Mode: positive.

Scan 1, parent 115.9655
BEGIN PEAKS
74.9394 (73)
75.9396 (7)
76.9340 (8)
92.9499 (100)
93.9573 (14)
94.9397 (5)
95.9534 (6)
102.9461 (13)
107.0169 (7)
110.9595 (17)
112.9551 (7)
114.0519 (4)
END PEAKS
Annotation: Likely inorganic or metal-containing ion. (p = 0.80). Eluted at 265 s.

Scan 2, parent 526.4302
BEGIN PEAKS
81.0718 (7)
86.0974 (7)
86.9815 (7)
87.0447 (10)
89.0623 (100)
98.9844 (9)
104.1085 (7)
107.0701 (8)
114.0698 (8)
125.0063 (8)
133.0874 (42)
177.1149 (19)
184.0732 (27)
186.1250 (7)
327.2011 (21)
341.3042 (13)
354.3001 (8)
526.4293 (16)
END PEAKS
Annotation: C27H60NO8+; most likely C27H56O8 as [M+NH4]+. No structure assigned. A better scan would help confirm this. (p = 0.74). Eluted at 235 s.
Peaks:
m/z 81.0718 C6H9+
m/z 87.0447 C4H7O2+
m/z 107.0701 C4H11O3+
Chance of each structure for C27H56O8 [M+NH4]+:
CCCCCCCCCCCCCOCCOCCOCCOCCOCCOCCOCCO: 0.16
CCCCCCCCCCCC(C)OCCOCCOCCOCCOCCOCCOCCO (in silico): 0.04
CC(C)CCCCCCCCCCOCCOCCOCCOCCOCCOCCOCCO: 0.03
not listed: 0.77

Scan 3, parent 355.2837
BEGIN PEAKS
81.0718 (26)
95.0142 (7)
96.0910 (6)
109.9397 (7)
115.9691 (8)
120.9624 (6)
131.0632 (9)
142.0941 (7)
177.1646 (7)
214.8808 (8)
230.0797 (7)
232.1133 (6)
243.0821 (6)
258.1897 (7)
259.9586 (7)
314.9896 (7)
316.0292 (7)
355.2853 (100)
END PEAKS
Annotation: Fragments with one fitting formula: 95.0142 C5H3O2+, 81.0718 C6H9+. Formula: undetermined. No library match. Eluted at 237 s.

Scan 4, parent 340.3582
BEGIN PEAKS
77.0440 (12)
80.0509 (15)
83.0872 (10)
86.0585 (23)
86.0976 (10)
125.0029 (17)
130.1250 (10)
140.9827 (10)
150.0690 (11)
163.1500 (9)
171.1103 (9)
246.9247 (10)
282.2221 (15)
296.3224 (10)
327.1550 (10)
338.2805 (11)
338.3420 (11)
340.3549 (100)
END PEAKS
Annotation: Fragments with one fitting formula: 86.0976 C5H12N+, 83.0872 C6H11+, 80.0509 C5H6N+. Often a marker: 86.0976 (leucine or isoleucine immonium); isomers are possible. Formula: undetermined. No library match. Eluted at 287 s.

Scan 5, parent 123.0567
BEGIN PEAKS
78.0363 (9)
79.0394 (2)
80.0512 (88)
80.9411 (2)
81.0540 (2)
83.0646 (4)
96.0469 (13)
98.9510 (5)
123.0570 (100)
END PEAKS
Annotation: Tentatively Nicotinamide, NC(=O)c1cccnc1 (C6H6N2O, [M+H]+). A better scan would help confirm this. (p = 0.62). Eluted at 291 s.
Peaks:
m/z 78.0363 C5H4N+
m/z 80.0512 C5H6N+
m/z 96.0469 C5H6NO+
m/z 123.0570 precursor
Chance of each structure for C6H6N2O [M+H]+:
Nicotinamide, NC(=O)c1cccnc1: 0.62
Isonicotinamide, NC(=O)c1ccncc1: 0.04
not listed: 0.34

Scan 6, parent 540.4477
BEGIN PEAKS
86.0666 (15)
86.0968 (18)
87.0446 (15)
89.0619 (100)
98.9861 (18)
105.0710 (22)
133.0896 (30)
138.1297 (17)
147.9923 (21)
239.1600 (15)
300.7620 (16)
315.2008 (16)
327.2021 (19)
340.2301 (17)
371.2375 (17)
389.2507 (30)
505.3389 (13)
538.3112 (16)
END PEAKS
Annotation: Ion formula probably C28H62NO8+. A better scan would help confirm this. Eluted at 244 s.

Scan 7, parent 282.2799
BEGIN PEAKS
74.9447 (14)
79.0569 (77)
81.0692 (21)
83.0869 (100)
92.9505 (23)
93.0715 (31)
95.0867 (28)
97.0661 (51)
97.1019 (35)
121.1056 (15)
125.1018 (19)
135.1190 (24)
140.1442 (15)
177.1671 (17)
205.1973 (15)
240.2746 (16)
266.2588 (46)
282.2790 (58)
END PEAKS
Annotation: Fragments with one fitting formula: 140.1442 C9H18N+, 97.1019 C7H13+, 95.0867 C7H11+, 83.0869 C6H11+. Formula: undetermined. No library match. Eluted at 246 s.

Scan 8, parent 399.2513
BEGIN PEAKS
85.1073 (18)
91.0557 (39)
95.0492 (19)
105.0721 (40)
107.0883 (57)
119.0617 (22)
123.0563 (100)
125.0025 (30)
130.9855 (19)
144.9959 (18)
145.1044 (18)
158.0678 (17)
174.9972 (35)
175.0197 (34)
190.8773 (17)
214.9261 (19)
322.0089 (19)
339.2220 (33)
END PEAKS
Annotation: Fragments with one fitting formula: 107.0883 C8H11+, 91.0557 C7H7+. Often a marker: 91.0557 (benzyl or tropylium); isomers are possible. Formula: undetermined. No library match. Eluted at 222 s.

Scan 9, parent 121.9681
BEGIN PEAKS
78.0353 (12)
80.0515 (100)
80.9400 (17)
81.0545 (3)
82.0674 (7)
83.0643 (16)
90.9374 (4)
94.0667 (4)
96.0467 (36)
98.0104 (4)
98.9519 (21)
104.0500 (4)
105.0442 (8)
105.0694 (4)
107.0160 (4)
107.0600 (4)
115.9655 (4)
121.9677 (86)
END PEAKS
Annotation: Likely inorganic or metal-containing ion. A better scan would help confirm this. (p = 0.71). Eluted at 323 s.

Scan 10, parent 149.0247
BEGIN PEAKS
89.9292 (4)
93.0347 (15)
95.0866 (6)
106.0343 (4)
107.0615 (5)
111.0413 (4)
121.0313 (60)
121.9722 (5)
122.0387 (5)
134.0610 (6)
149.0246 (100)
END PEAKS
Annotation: Ion formula probably C8H5O3+. A better scan would help confirm this. (p = 0.86). Eluted at 223 s.
Peaks:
m/z 93.0347 C6H5O+
m/z 121.0313 C7H5O2+
m/z 149.0246 precursor

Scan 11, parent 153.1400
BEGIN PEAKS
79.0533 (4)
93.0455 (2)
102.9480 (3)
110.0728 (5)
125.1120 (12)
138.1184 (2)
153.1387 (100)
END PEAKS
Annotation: Ion formula C9H17N2+; adduct and structure open. A better scan would help confirm this. Eluted at 294 s.

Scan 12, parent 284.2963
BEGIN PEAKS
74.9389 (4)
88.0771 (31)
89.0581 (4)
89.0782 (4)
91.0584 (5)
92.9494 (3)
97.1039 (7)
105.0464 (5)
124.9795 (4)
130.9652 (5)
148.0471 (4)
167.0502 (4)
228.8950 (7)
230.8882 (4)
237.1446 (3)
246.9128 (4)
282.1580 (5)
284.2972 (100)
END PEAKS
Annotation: Ion formula probably C18H38NO+. Eluted at 256 s.

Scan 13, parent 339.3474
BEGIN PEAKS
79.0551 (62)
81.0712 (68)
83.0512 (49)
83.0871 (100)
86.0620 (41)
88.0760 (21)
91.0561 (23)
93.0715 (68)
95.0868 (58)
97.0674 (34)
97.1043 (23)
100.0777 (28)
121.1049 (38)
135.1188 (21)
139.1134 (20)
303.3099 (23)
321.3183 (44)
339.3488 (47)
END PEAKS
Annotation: Fragments with one fitting formula: 135.1188 C10H15+, 97.0674 C6H9O+, 95.0868 C7H11+, 93.0715 C7H9+, 91.0561 C7H7+, 88.0760 C4H10NO+, 86.0620 C4H8NO+, 83.0871 C6H11+, 81.0712 C6H9+. Often a marker: 91.0561 (benzyl or tropylium); isomers are possible. Candidate ion formulas, none certain: C20H43N4+, score 0.10. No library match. Eluted at 275 s.

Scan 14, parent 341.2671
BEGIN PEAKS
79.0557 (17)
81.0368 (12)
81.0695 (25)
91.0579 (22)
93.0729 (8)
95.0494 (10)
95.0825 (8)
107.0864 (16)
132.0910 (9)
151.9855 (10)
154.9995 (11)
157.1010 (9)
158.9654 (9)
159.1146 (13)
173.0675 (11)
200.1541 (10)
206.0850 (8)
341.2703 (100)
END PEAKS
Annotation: Fragments with one fitting formula: 79.0557 C6H7+. Formula: undetermined. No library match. Eluted at 229 s.

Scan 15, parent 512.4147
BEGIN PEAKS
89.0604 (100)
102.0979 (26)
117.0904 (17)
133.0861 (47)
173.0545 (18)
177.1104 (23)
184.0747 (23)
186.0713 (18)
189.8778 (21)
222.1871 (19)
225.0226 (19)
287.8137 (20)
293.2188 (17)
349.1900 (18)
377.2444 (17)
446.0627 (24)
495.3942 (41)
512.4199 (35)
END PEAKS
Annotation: Neutral losses: NH3 to 495.3942. Fragments with one fitting formula: 89.0604 C4H9O2+. Often a marker: 89.0604 (polyethylene glycol unit); isomers are possible. Formula: undetermined. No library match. Eluted at 227 s.

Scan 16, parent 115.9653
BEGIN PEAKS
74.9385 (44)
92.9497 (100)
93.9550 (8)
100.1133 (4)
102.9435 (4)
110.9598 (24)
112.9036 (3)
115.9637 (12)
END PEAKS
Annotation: Likely inorganic or metal-containing ion. (p = 0.80). Eluted at 228 s.

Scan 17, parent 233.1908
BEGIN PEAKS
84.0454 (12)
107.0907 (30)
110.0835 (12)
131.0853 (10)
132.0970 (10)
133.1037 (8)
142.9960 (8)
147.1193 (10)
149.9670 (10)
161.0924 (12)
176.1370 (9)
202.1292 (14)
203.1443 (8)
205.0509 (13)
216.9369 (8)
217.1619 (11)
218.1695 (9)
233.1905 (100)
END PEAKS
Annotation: Ion formula probably C16H25O+. The call may need more than this one scan. Eluted at 230 s.

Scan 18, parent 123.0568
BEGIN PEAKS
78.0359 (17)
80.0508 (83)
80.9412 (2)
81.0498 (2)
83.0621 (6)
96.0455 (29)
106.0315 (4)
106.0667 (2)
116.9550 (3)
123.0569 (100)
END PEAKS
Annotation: Neutral losses: HNCO to 80.0508, CH3NO to 78.0359. Fragments with one fitting formula: 83.0621 C4H7N2+, 80.0508 C5H6N+. Formula: undetermined. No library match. Eluted at 255 s.

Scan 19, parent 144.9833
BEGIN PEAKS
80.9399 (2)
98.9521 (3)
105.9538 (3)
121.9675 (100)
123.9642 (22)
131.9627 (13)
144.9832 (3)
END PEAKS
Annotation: Likely inorganic or metal-containing ion. (p = 0.80). Eluted at 271 s.

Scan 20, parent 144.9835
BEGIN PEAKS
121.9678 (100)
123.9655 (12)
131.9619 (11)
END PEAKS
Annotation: Ion formula probably C5H2N2NaS+. A better scan would help confirm this. Much of the strong signal is not assigned to this ion. Eluted at 315 s.

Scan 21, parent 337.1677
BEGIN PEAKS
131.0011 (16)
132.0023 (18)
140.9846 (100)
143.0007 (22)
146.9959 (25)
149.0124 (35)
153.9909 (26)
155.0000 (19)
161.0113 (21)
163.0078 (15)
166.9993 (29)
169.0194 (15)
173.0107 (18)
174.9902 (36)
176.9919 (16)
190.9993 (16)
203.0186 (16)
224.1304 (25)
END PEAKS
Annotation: Likely metal adduct ion. A better scan would help confirm this. (p = 0.68). Eluted at 248 s.

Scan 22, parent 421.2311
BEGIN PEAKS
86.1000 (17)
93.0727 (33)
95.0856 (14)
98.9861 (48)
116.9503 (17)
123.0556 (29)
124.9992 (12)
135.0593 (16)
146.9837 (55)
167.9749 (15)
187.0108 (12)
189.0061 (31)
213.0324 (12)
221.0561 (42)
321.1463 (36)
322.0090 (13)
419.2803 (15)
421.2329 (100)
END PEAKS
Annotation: Tentatively Tri(butoxyethyl)phosphate, CCCCOCCOP(=O)(OCCOCCCC)OCCOCCCC (C18H39O7P, [M+Na]+). Eluted at 221 s.

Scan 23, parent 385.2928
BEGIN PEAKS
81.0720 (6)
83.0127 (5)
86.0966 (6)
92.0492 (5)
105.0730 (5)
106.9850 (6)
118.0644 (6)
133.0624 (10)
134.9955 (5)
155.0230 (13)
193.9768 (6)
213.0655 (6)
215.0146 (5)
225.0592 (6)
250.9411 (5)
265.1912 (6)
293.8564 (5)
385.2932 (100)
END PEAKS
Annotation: Fragments with one fitting formula: 86.0966 C5H12N+, 81.0720 C6H9+. Often a marker: 86.0966 (leucine or isoleucine immonium); isomers are possible. Formula: undetermined. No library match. Eluted at 230 s.

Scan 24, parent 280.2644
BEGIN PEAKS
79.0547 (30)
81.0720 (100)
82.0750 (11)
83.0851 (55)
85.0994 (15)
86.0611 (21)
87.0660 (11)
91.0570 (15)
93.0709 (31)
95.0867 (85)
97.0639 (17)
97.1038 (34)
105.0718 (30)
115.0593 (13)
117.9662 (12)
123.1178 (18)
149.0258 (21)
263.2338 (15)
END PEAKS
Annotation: Ion formula C18H34NO+; adduct and structure open. (p = 0.99). Eluted at 236 s.
Peaks:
m/z 79.0547 C6H7+
m/z 81.0720 C6H9+
m/z 83.0851 C6H11+
m/z 86.0611 C4H8NO+
m/z 93.0709 C7H9+
m/z 95.0867 C7H11+
m/z 97.1038 C7H13+
m/z 105.0718 C8H9+
m/z 123.1178 C9H15+

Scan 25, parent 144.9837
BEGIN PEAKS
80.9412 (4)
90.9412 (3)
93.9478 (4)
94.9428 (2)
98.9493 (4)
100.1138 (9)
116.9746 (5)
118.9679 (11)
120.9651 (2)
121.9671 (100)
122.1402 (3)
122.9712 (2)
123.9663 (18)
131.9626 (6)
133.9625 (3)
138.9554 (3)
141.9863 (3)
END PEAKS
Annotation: Likely inorganic or metal-containing ion. (p = 0.80). Eluted at 237 s.

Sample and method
Organisms in the study include: Mus musculus, Trypanosoma cruzi
Mass spectrometer: maXis
Title: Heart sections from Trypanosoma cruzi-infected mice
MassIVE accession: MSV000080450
